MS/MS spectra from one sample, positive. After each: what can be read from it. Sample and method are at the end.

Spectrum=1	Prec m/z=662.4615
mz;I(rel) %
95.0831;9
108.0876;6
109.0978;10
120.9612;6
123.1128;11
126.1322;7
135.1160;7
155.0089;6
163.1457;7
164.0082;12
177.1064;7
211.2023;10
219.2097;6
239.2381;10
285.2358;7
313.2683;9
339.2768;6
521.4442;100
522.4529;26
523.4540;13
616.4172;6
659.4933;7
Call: Losses from the precursor: C2H8NO4P to 521.4442. Fragments with one fitting formula: 135.1160 C10H15+. Observed at 562 s.

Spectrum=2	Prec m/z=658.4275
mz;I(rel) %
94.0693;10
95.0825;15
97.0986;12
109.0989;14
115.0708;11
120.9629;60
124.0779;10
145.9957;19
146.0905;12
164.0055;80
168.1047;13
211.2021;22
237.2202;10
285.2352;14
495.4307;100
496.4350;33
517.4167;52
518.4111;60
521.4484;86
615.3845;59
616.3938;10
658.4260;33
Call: No annotation. Observed at 564 s.

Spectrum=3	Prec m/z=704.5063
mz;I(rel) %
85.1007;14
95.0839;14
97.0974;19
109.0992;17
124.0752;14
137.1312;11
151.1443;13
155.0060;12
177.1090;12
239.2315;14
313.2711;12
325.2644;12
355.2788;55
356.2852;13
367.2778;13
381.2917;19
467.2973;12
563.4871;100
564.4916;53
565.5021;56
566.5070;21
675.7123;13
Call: Losses from the precursor: C2H8NO4P to 563.4871. Fragments with one fitting formula: 85.1007 C6H13+. Observed at 564 s.

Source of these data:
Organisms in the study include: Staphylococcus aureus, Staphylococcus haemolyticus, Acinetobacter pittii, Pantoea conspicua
Acquired on: maXis
Study design: Bacterial isolates from the International Space Station were extracted with 50% methanol and profiled by C18 LC-MS/MS in positive mode. The study pairs metabolomic data with metagenomes of each isolate. Runs include isolate samples, solvent and resuspension buffer blanks.
Run details: extract: 50% methanol; method: C18 reversed phase, positive mode, maXis Impact; material: bacterial isolate extract
Dataset: Metabolome vs Metagenome Project
